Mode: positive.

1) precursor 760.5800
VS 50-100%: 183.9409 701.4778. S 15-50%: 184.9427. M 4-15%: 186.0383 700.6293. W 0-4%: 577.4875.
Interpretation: Ion formula probably C42H83NO8P+. This scan alone may not settle the call. Much of the strong signal is not assigned to this ion. tR 1136 s.

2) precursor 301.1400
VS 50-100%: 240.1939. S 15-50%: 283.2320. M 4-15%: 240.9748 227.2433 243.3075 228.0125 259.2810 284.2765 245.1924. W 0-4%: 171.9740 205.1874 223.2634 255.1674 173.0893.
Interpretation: Ion formula C16H22NaO4+; adduct and structure open. This ion alone may not settle the call. tR 1152 s.

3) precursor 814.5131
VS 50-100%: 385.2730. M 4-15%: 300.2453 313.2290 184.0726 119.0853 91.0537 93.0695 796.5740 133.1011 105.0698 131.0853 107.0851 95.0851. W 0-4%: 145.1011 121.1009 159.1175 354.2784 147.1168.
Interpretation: Fragments with one fitting formula: 119.0853 C9H11+, 93.0695 C7H9+, 91.0537 C7H7+. tR 1155 s.

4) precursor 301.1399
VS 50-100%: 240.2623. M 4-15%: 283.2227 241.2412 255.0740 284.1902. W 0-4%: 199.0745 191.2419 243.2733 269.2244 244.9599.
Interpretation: Ion formula C16H22NaO4+; adduct and structure open. This ion alone may not settle the call. tR 1179 s.

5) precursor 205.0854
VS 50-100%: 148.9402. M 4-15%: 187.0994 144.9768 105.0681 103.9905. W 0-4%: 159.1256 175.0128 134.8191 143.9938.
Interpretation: Ion formula probably C12H13O3+. This scan alone may not settle the call. Much of the strong signal is not assigned to this ion. tR 1197 s.

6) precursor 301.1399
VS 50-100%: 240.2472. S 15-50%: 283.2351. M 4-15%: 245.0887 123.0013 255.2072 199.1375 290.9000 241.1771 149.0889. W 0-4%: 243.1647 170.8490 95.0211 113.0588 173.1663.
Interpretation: Ion formula probably C16H22NaO4+. This ion alone may not settle the call. tR 1205 s.

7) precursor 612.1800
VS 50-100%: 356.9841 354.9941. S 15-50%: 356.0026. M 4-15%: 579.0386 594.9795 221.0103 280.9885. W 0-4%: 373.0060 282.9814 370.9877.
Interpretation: Likely siloxane background ion. This scan alone may not settle the call. Estimated probability 0.93. tR 1216 s.

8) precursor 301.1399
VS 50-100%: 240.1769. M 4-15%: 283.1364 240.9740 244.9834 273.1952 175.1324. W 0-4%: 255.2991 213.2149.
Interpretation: Ion formula C16H22NaO4+; adduct and structure open. This ion alone may not settle the call. tR 1221 s.

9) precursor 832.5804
VS 50-100%: 649.5161. S 15-50%: 146.9816 [C2H5NaO4P+] 773.5081 [C43H75NaO8P+ (C3H9N lost)]. M 4-15%: 627.5337 [C41H71O4+] 341.3042 [C21H41O3+] 489.2368 [C25H39NaO6P+] 832.5796 [precursor].
Interpretation: Tentatively the lipid PC 38:4 (C46H84NO8P, [M+Na]+). Estimated probability 0.50. tR 1246 s.

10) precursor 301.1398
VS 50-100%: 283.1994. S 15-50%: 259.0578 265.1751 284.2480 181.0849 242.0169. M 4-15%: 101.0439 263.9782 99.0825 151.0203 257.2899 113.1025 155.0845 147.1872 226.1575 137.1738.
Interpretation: Ion formula C16H22NaO4+; adduct and structure open. This ion alone may not settle the call. tR 1249 s.

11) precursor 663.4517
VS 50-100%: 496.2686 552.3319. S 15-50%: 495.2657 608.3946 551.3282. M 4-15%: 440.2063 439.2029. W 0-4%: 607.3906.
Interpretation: [M+H]+ of C42H63O4P, probably Tris(2,4-di-tert-butylphenyl)phosphate, CC(C)(C)c1ccc(OP(=O)(Oc2ccc(C(C)(C)C)cc2C(C)(C)C)Oc2ccc(C(C)(C)C)cc2C(C)(C)C)c(C(C)(C)C)c1. tR 1259 s.

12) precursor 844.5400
VS 50-100%: 385.2732 [C25H37O3+]. S 15-50%: 686.4418 184.0728 [C9H12O4+•] 386.2746. M 4-15%: 389.3042 [C25H41O3+] 387.2809 119.0855 [C9H11+] 330.2719 534.2883 664.5493 [C40H74NO6+] 117.0690 [C9H9+] 714.9936 107.0851 [C8H11+] 343.2565 93.0698 [C7H9+] 215.9721 131.0854 [C10H11+] 91.0536 [C7H7+].
Interpretation: Ion formula probably C44H78NO14+. Estimated probability 0.56. tR 1267 s.

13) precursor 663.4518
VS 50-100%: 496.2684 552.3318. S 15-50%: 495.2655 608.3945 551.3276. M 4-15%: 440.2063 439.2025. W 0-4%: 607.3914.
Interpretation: [M+H]+ of C42H63O4P, probably Tris(2,4-di-tert-butylphenyl)phosphate, CC(C)(C)c1ccc(OP(=O)(Oc2ccc(C(C)(C)C)cc2C(C)(C)C)Oc2ccc(C(C)(C)C)cc2C(C)(C)C)c(C(C)(C)C)c1. tR 1269 s.

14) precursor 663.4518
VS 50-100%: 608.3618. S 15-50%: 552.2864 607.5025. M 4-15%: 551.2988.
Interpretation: Ion formula C42H64O4P+; adduct and structure open. This scan alone may not settle the call. Much of the strong signal is not assigned to this ion. tR 1269 s.

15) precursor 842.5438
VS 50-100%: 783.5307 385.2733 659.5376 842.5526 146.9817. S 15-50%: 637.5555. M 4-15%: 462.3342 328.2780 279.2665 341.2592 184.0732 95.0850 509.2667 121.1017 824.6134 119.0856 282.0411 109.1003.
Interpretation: Fragments with one fitting formula: 119.0856 C9H11+, 95.0850 C7H11+. tR 1277 s.

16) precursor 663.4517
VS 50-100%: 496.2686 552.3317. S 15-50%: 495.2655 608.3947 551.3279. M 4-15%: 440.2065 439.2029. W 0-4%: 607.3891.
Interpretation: [M+H]+ of C42H63O4P, probably Tris(2,4-di-tert-butylphenyl)phosphate, CC(C)(C)c1ccc(OP(=O)(Oc2ccc(C(C)(C)C)cc2C(C)(C)C)Oc2ccc(C(C)(C)C)cc2C(C)(C)C)c(C(C)(C)C)c1. tR 1282 s.

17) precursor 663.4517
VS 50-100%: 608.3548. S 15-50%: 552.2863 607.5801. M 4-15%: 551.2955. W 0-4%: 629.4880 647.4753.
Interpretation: Ion formula C42H64O4P+; adduct and structure open. This scan alone may not settle the call. Much of the strong signal is not assigned to this ion. tR 1283 s.

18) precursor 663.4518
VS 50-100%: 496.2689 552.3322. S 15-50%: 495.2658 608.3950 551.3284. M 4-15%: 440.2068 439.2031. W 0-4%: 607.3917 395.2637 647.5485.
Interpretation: [M+H]+ of C42H63O4P, probably Tris(2,4-di-tert-butylphenyl)phosphate, CC(C)(C)c1ccc(OP(=O)(Oc2ccc(C(C)(C)C)cc2C(C)(C)C)Oc2ccc(C(C)(C)C)cc2C(C)(C)C)c(C(C)(C)C)c1. tR 1290 s.

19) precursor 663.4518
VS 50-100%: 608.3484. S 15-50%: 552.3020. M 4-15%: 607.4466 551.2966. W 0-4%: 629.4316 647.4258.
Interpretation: Ion formula C42H64O4P+; adduct and structure open. This scan alone may not settle the call. Much of the strong signal is not assigned to this ion. tR 1291 s.

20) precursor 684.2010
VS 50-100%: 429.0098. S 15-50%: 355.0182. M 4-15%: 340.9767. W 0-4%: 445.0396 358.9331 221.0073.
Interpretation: Likely siloxane background ion. This scan alone may not settle the call. Estimated probability 0.93. tR 1291 s.

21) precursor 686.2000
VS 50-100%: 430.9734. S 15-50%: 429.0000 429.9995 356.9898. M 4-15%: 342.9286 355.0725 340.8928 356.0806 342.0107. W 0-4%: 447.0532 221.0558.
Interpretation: Likely siloxane background ion. This scan alone may not settle the call. Estimated probability 0.93. tR 1293 s.

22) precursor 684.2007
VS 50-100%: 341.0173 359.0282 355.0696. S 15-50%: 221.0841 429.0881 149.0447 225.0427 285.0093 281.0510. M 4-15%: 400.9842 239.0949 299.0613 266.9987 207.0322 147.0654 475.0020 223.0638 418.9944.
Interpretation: Fragments with one fitting formula: 149.0447 C5H9O5+, 147.0654 C6H11O4+. tR 1298 s.

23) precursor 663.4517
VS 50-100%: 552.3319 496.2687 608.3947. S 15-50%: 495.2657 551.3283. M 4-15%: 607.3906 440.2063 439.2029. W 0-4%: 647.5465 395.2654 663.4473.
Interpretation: [M+H]+ of C42H63O4P, probably Tris(2,4-di-tert-butylphenyl)phosphate, CC(C)(C)c1ccc(OP(=O)(Oc2ccc(C(C)(C)C)cc2C(C)(C)C)Oc2ccc(C(C)(C)C)cc2C(C)(C)C)c(C(C)(C)C)c1. tR 1299 s.

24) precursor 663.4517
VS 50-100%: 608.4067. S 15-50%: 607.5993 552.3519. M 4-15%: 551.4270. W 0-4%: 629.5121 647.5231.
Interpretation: Ion formula C42H64O4P+; adduct and structure open. This scan alone may not settle the call. Much of the strong signal is not assigned to this ion. tR 1299 s.

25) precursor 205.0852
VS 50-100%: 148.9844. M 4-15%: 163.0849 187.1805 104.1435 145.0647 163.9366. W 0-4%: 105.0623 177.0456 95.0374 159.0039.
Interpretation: Ion formula C12H13O3+; adduct and structure open. This scan alone may not settle the call. Much of the strong signal is not assigned to this ion. tR 1307 s.

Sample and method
MS platform: LTQ Velos ETD
Study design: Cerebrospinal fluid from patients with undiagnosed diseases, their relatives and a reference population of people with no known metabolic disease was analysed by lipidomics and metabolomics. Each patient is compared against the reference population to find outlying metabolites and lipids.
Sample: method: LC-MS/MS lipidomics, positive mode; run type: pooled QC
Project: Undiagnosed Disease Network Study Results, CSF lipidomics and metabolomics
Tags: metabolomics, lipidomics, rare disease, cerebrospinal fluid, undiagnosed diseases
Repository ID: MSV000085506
